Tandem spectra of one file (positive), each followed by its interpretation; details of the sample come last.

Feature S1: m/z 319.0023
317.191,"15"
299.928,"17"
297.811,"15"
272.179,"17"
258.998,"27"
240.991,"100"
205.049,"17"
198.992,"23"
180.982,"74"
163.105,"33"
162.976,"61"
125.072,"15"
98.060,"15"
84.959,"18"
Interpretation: Unknown. tR 2.1 min.

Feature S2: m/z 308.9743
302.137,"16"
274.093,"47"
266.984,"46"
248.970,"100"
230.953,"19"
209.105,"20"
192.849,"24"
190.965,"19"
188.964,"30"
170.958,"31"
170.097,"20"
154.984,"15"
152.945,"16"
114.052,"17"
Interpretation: Unassigned. tR 2.5 min.

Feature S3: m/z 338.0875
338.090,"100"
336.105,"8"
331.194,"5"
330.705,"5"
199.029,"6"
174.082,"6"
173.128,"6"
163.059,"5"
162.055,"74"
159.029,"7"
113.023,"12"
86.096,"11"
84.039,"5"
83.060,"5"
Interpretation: Mass differences fit C6H8O6 to 162.055. Fragments with one fitting formula: 113.023 C5H5O3+, 86.096 C5H12N+, 83.060 C4H7N2+. tR 2.0 min.

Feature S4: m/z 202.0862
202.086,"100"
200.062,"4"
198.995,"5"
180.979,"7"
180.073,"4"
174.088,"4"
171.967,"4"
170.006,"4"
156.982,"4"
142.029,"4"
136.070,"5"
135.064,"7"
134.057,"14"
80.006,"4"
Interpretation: Best ion formula, uncertain: C12H12NO2+. tR 2.3 min.

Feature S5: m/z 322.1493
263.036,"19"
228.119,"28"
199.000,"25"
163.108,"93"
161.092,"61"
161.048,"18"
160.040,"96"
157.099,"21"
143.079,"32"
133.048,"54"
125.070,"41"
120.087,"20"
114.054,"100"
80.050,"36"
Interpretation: Fragments with one fitting formula: 80.050 C5H6N+. tR 2.0 min.

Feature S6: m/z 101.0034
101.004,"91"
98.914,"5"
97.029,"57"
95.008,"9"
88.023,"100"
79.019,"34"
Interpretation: Best ion formula, uncertain: C2H6NaOS+. May be an in-source fragment. Some main peaks are unassigned, so the spectrum may be mixed. tR 2.1 min.

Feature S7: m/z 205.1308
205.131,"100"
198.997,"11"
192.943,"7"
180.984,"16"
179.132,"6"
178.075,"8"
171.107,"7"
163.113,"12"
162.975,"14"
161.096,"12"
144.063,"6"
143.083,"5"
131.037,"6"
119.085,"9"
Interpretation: Ion formula C10H18N2NaO+; adduct and structure open. This scan alone may not settle the call. tR 2.5 min.

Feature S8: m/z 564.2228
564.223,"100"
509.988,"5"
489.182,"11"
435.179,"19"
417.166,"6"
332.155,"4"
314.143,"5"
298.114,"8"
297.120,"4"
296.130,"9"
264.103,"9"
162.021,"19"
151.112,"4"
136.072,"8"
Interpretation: Mass differences fit C5H7NO3 to 435.179. Fragments with one fitting formula: 151.112 C10H15O+. tR 2.3 min.

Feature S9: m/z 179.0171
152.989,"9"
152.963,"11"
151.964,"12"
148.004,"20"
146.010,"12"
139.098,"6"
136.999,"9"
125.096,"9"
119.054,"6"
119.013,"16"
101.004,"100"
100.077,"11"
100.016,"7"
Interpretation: Ion formula C4H12NaO2S2+; adduct and structure open. This scan alone may not settle the call. tR 2.7 min.
Peak assignments: m/z 101.004 C2H6NaOS+ (C2H6OS lost)

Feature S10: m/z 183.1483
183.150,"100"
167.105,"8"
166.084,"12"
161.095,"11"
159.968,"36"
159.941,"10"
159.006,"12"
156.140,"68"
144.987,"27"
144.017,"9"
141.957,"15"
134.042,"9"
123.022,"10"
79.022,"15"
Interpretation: Ion formula C10H19N2O+; adduct and structure open. This scan alone may not settle the call. tR 2.5 min.

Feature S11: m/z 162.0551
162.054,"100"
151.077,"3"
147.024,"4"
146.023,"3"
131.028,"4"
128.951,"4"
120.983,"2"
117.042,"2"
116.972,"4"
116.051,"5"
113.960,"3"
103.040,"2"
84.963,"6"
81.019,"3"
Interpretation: C9H8NO2+; most likely C9H7NO2 as [M+H]+. No structure assigned. tR 2.1 min.

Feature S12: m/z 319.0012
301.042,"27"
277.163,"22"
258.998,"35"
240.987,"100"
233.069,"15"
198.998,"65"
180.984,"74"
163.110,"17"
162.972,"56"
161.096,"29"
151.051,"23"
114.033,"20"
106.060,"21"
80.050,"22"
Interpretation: Fragments with one fitting formula: 80.050 C5H6N+. tR 2.2 min.

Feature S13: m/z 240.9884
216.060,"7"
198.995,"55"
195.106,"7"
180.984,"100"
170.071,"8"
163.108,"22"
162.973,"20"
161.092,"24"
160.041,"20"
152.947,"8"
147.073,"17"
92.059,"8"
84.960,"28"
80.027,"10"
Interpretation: No annotation. tR 2.4 min.

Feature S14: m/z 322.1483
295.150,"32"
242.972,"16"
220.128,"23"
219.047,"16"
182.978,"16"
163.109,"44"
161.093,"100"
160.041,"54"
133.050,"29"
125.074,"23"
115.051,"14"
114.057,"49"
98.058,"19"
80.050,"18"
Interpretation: Fragments with one fitting formula: 80.050 C5H6N+. tR 2.0 min.

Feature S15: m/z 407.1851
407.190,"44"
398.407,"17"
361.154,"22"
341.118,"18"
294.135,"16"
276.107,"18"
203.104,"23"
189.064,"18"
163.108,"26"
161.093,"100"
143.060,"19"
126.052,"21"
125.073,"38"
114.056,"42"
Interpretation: Fragments with one fitting formula: 114.056 C5H8NO2+. tR 2.1 min.

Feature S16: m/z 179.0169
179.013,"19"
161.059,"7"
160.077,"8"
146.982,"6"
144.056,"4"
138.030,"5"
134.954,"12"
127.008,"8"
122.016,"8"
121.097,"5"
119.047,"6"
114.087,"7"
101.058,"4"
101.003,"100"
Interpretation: Best ion formula, uncertain: C4H12NaO2S2+. This scan alone may not settle the call. tR 2.1 min.
Peak assignments: m/z 101.003 C2H6NaOS+ (C2H6OS lost); m/z 134.954 CH4NaO2S2+ (C3H8 lost)

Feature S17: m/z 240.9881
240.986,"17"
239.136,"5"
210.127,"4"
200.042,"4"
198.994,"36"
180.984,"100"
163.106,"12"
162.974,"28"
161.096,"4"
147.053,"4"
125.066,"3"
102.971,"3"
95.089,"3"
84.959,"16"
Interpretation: Reads as inorganic or metal-containing ion. tR 2.7 min.

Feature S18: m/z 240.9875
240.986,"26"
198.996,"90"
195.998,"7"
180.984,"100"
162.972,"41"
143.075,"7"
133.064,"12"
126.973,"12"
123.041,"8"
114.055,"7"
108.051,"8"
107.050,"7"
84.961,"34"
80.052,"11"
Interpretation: Reads as inorganic or metal-containing ion. tR 2.7 min.

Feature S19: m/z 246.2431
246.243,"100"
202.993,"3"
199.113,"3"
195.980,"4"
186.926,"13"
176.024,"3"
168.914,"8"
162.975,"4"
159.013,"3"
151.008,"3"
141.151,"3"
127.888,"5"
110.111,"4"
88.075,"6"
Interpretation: Best ion formula, uncertain: C14H32NO2+. tR 2.8 min.

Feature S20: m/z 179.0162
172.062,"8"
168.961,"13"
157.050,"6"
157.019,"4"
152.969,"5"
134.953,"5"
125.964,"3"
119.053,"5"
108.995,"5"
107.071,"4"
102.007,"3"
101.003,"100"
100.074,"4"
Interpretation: Best ion formula, uncertain: C4H12NaO2S2+. This scan alone may not settle the call. tR 2.7 min.
Peak assignments: m/z 101.003 C2H6NaOS+ (C2H6OS lost)

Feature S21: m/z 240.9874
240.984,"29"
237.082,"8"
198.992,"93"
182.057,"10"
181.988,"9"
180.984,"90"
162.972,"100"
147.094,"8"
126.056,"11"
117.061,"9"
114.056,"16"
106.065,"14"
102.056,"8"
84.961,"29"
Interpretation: Reads as inorganic or metal-containing ion. tR 2.7 min.

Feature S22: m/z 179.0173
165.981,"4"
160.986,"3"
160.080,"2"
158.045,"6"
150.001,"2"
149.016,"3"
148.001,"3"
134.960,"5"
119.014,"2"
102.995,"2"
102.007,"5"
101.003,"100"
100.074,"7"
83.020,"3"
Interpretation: Best ion formula, uncertain: C4H12NaO2S2+. This scan alone may not settle the call. tR 2.1 min.
Peak assignments: m/z 101.003 C2H6NaOS+ (C2H6OS lost)

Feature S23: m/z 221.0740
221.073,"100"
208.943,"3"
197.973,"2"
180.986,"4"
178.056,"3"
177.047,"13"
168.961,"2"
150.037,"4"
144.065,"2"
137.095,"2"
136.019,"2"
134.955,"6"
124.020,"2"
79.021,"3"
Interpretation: [M+H]+ of C11H12N2OS; best candidate, uncertain: 2-(4-Morpholinyl)benzothiazole, c1ccc2sc(N3CCOCC3)nc2c1. tR 2.8 min.

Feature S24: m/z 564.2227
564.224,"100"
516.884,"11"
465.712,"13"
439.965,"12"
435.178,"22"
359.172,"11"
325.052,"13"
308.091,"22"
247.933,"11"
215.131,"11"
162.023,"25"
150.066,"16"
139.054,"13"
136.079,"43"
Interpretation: Mass differences fit C5H7NO3 to 435.178. tR 2.4 min.

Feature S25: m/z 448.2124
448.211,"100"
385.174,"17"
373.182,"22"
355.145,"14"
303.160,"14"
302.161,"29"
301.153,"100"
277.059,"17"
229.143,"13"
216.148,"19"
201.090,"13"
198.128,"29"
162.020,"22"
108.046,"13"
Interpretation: Mass differences fit C2H5NO2 to 373.182. tR 2.5 min.

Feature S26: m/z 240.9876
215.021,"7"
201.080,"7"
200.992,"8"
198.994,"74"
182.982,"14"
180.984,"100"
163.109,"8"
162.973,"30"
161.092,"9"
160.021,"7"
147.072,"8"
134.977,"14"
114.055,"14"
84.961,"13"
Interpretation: Reads as inorganic or metal-containing ion. tR 2.8 min.

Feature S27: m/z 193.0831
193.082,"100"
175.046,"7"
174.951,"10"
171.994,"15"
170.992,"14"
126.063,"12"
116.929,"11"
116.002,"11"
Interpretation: Best ion formula, uncertain: C9H14NaO3+. This ion alone may not settle the call. tR 2.2 min.

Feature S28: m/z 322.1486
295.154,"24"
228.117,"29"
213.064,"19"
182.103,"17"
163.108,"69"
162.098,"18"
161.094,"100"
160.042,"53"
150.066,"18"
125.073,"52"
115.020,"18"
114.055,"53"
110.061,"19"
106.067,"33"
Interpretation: Fragments with one fitting formula: 114.055 C5H8NO2+, 110.061 C6H8NO+. tR 2.0 min.

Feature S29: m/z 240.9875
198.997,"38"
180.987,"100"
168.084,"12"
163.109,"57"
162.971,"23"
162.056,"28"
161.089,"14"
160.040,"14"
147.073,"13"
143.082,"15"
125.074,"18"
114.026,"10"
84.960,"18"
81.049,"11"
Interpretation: No confident match or formula. tR 2.1 min.

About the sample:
Species: Mus musculus
MS platform: maXis
Data set: CalTech murine model autism study
Tags: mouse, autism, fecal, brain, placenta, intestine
